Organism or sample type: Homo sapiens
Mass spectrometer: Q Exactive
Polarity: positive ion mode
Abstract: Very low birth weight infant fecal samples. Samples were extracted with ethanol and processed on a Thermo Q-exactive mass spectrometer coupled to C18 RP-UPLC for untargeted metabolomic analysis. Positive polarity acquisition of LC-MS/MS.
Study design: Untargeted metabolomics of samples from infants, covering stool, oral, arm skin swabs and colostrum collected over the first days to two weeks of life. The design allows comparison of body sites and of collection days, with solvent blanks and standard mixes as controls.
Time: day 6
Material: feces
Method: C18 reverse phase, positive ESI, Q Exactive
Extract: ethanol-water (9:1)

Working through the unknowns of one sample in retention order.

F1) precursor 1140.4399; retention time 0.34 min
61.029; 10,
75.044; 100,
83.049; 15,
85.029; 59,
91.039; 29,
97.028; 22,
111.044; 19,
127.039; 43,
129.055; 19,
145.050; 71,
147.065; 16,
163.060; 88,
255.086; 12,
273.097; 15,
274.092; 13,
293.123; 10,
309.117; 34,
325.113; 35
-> Small ions: 91.039 C3H7O3+, 85.029 C4H5O2+, 75.044 C3H7O2+.

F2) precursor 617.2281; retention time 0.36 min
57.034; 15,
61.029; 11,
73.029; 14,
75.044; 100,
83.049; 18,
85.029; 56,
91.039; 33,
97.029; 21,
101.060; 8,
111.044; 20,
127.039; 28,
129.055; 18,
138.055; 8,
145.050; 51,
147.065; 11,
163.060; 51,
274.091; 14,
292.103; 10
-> [M+H-H2O]+ of C24H42O19; a weak lead is difucosyllactose, CC1OC(OC2C(OC3C(CO)OC(O)C(O)C3OC3OC(C)C(O)C(O)C3O)OC(CO)C(O)C2O)C(O)C(O)C1O or something close to it. Estimated probability 0.51.

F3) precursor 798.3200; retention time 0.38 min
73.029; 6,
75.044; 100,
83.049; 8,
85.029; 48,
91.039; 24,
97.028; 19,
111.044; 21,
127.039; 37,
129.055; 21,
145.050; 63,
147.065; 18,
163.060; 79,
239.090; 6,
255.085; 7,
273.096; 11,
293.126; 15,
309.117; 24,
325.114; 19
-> Small ions: 127.039 C6H7O3+, 85.029 C4H5O2+, 75.044 C3H7O2+.
